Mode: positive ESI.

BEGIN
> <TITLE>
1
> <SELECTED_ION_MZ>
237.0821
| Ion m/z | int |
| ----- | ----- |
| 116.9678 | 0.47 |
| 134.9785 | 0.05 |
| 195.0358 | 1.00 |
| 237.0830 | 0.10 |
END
Likely calcium adduct ion: CaC8H21O3S+. Retention 38.0 min.

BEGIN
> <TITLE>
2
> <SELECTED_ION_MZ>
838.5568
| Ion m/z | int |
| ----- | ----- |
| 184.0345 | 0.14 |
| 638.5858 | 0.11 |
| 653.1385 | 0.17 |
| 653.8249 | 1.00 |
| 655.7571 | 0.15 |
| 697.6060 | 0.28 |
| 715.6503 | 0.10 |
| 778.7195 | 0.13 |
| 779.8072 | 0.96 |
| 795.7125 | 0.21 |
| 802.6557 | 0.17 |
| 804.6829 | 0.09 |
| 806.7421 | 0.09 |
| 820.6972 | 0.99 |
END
Ion formula probably C46H81NO10P+. Much of the strong signal is not assigned to this ion. Retention 35.8 min.

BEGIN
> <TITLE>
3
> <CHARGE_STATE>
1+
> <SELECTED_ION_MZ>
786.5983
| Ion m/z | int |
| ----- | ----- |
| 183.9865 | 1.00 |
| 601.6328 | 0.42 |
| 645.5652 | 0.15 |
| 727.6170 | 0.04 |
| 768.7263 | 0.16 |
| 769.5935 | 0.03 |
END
Ion formula probably C44H85NO8P+. Retention 34.3 min.

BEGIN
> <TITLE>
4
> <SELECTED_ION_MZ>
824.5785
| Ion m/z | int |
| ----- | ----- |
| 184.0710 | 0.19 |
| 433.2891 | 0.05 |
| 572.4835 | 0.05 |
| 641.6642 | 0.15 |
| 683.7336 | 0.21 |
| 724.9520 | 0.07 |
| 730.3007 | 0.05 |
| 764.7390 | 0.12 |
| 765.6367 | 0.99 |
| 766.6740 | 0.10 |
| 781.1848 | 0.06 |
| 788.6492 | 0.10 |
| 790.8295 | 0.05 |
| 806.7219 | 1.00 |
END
Ion formula probably C46H83NO9P+. Much of the strong signal is not assigned to this ion. Retention 39.2 min.

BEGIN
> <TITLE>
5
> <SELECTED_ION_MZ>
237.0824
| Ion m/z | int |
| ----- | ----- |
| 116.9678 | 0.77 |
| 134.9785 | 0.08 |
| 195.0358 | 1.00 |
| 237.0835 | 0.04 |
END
Likely calcium adduct ion: CaC8H21O3S+. Retention 35.5 min.

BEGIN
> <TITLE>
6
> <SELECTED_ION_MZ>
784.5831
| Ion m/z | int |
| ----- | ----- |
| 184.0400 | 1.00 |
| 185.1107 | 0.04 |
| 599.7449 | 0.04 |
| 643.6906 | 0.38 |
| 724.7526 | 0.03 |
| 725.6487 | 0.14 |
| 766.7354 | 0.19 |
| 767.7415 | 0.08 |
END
C44H83NO8P+; most likely C44H82NO8P as [M+H]+. No structure assigned. Likely class: Glycerophospholipids. Retention 36.8 min.

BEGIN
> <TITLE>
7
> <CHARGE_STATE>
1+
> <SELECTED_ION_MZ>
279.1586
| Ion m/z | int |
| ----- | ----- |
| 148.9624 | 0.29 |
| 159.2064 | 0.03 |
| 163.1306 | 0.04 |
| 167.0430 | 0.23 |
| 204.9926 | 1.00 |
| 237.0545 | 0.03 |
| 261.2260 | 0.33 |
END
Ion formula probably C16H23O4+. The call may need more than this one scan. Much of the strong signal is not assigned to this ion. Retention 38.8 min.

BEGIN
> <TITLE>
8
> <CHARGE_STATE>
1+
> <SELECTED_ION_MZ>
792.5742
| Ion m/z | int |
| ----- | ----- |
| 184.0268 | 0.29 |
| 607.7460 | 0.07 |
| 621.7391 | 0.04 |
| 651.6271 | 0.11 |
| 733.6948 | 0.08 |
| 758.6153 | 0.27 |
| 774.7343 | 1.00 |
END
Ion formula probably C42H83NO10P+. Much of the strong signal is not assigned to this ion. Retention 39.2 min.

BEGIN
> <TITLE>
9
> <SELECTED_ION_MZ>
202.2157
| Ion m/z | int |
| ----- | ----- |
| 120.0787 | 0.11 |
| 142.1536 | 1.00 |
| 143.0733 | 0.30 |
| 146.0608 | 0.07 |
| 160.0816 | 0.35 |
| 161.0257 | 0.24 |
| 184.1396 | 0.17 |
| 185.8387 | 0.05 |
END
Ion formula probably C12H28NO+. Much of the strong signal is not assigned to this ion. Retention 35.8 min.

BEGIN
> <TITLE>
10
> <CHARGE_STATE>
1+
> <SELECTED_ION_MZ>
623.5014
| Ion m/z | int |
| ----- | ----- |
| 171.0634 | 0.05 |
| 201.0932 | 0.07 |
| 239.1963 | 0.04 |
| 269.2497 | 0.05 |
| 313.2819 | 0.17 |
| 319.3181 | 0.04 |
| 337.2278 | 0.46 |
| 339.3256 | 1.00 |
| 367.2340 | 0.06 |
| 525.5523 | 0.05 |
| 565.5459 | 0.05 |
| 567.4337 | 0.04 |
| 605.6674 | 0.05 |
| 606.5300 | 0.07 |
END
C41H67O4+; most likely C41H68O5 as [M+H-H2O]+. No structure assigned. Likely class: Glycerolipids. This scan alone may not settle the call. Retention 39.7 min.

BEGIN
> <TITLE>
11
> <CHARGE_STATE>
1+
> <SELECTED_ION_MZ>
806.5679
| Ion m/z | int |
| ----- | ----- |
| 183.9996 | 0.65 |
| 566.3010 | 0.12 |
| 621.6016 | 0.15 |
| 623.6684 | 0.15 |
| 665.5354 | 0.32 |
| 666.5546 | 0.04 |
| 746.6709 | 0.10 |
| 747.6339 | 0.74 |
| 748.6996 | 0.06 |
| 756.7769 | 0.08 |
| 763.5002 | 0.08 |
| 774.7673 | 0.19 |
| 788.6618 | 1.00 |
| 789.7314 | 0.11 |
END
Ion formula probably C46H81NO8P+. Much of the strong signal is not assigned to this ion. Retention 39.5 min.

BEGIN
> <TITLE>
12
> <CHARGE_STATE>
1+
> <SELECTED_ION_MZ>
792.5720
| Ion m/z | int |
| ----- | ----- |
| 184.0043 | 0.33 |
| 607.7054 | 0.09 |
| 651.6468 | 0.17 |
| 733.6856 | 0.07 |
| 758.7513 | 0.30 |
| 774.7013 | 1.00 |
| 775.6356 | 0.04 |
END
Ion formula probably C42H83NO10P+. Much of the strong signal is not assigned to this ion. Retention 38.1 min.

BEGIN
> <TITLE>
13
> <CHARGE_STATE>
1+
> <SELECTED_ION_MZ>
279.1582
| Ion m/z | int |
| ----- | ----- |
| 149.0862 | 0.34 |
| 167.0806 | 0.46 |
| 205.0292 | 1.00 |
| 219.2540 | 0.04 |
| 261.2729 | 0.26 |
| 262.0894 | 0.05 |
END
Ion formula probably C16H23O4+. This scan alone may not settle the call. Much of the strong signal is not assigned to this ion. Retention 34.8 min.

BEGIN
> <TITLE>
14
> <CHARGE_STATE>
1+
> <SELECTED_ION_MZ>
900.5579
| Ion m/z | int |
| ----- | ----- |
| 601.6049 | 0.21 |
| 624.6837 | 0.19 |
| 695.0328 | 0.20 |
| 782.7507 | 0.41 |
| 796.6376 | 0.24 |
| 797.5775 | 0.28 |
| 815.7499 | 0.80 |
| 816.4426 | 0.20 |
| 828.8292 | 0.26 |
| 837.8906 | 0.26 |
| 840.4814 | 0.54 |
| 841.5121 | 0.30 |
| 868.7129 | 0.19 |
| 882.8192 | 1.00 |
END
Ion formula probably C47H83NO13P+. Another ion of the same compound would help confirm this. Much of the strong signal is not assigned to this ion. Retention 38.9 min.

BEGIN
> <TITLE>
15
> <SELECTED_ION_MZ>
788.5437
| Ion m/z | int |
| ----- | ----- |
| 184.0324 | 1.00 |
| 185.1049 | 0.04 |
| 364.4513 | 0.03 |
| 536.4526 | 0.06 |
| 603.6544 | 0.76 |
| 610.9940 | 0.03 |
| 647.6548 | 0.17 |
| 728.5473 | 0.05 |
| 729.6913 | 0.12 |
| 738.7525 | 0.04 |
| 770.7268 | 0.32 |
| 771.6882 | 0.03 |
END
Ion formula probably C42H79NO10P+. This scan alone may not settle the call. Much of the strong signal is not assigned to this ion. Retention 37.2 min.

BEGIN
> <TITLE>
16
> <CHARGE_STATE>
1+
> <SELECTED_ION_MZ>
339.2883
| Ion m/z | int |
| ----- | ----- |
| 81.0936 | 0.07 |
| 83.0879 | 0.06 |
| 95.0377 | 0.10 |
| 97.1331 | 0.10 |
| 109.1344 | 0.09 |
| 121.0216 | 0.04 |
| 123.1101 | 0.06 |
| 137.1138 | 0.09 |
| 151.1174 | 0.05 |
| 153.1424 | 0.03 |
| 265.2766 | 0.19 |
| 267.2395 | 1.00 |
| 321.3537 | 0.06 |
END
The ion is C21H39O3+. This scan alone may not settle the call. Much of the strong signal is not assigned to this ion. Retention 40.0 min.

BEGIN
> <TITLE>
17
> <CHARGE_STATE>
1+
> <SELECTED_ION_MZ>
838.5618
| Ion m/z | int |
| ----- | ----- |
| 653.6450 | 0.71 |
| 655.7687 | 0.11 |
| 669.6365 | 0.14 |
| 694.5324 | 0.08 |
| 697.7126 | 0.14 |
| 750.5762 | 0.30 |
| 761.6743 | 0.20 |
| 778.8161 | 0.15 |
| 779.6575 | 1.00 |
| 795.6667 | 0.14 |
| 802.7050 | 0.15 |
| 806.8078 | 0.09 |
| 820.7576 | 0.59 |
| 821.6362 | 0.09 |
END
Ion formula probably C46H81NO10P+. This scan alone may not settle the call. Much of the strong signal is not assigned to this ion. Retention 38.7 min.

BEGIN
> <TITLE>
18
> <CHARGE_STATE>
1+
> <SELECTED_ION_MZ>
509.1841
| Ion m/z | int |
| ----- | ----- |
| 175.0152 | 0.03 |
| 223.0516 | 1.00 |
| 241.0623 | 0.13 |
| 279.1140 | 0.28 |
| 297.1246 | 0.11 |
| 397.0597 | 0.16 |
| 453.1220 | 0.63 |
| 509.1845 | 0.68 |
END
Reads as metal adduct ion. Retention 36.7 min.

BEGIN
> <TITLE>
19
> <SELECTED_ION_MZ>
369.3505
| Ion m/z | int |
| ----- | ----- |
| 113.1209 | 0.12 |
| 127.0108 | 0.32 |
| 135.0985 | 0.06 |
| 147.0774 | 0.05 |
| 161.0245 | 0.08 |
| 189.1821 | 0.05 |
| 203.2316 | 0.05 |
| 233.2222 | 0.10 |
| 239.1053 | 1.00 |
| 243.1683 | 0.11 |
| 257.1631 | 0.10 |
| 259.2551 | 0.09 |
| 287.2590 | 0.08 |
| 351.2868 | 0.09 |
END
The ion is C27H45+. This scan alone may not settle the call. Much of the strong signal is not assigned to this ion. Retention 34.5 min.

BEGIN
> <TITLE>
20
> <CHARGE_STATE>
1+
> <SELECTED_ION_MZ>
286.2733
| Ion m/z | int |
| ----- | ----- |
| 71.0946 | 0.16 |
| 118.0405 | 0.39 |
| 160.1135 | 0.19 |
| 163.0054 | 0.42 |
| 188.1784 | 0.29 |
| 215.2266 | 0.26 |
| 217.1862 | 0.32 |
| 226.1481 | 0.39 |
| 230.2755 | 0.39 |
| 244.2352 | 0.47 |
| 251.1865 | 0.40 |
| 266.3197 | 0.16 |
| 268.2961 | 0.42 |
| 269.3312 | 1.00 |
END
Ion formula probably C17H36NO2+. Much of the strong signal is not assigned to this ion. Retention 39.3 min.

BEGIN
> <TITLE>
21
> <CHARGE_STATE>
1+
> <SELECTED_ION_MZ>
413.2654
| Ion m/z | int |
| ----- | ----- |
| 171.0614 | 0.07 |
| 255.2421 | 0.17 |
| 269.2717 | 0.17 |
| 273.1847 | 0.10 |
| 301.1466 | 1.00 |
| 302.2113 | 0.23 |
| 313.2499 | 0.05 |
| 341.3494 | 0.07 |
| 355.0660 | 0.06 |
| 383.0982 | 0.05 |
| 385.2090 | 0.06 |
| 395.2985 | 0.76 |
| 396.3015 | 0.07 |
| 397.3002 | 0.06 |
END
Assigned ions: 273.1847 C18H25O2+, 171.0614 C6H12NaO4+. Ion formula probably C24H38NaO4+. Much of the strong signal is not assigned to this ion. Retention 39.6 min.

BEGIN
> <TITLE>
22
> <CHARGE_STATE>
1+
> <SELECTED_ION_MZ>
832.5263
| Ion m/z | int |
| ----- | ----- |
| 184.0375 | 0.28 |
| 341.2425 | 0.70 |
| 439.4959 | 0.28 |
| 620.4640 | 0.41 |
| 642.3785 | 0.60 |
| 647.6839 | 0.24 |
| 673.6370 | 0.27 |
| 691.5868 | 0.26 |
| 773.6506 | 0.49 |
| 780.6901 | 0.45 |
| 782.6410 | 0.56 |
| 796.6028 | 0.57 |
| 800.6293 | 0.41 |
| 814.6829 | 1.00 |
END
Ion formula probably C43H79NO12P+. This scan alone may not settle the call. Much of the strong signal is not assigned to this ion. Retention 37.8 min.

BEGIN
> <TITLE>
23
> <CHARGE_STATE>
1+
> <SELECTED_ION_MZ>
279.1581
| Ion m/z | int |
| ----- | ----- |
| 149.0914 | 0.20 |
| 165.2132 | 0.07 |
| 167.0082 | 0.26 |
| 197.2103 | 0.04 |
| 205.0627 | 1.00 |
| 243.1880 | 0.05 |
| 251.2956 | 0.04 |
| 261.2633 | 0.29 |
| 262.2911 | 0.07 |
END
The ion is C16H23O4+. This scan alone may not settle the call. Much of the strong signal is not assigned to this ion. Retention 39.9 min.

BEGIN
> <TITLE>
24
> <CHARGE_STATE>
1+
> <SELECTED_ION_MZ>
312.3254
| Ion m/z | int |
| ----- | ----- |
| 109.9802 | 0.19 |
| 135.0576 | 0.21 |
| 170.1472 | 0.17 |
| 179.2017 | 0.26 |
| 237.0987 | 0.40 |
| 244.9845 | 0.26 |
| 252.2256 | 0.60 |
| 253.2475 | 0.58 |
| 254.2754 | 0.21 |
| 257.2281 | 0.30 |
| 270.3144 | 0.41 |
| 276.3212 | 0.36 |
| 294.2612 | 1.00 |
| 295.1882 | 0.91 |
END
Losses from the precursor: C2H2O to 270.3144. Ion formula probably C20H42NO+. Much of the strong signal is not assigned to this ion. Retention 34.5 min.

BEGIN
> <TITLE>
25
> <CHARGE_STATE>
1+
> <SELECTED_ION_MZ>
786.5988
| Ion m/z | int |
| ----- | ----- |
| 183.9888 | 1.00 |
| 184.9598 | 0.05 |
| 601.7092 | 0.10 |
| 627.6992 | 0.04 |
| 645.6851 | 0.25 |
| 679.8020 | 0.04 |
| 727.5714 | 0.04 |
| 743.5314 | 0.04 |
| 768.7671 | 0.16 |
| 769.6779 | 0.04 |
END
Ion formula probably C44H85NO8P+. Retention 37.6 min.

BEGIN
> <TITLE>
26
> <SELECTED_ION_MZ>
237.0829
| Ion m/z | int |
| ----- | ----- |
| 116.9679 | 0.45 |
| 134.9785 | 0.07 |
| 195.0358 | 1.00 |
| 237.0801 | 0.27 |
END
Likely calcium adduct ion: CaC8H21O3S+. Retention 39.0 min.

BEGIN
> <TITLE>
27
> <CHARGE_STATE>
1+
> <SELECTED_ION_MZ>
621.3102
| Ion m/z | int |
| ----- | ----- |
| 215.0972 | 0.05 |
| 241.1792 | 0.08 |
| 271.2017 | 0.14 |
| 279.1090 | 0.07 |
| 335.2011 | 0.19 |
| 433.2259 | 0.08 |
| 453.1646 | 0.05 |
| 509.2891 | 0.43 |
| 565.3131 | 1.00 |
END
The ion is C33H51O7P2+. This scan alone may not settle the call. Much of the strong signal is not assigned to this ion. Retention 36.5 min.

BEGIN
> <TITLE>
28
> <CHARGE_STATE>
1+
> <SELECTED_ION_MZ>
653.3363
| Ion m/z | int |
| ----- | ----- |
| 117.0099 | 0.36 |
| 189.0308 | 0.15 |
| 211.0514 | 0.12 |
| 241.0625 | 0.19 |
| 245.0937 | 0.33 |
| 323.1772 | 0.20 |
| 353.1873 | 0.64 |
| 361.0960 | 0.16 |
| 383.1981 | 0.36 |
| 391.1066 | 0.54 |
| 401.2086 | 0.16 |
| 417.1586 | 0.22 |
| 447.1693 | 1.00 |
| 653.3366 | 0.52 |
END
Assigned ions: 447.1693 C20H33O7P2+, 391.1066 C16H25O7P2+. Ion formula probably C34H55O8P2+. Retention 35.2 min.

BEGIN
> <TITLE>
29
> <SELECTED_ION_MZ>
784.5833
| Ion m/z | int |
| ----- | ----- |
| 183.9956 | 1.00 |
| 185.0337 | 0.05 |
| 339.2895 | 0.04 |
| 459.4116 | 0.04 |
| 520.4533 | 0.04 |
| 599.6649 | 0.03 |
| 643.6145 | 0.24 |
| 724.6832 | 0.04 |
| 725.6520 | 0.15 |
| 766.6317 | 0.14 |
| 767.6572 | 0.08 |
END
Probably PS O-38:2, C44H84NO9P, as [M+H-H2O]+. Retention 37.8 min.

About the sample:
Sample origin: Papio anubis
MS platform: LTQ Orbitrap Velos (Thermo Scientific)
This injection: material: fetal cardiac tissue
Study: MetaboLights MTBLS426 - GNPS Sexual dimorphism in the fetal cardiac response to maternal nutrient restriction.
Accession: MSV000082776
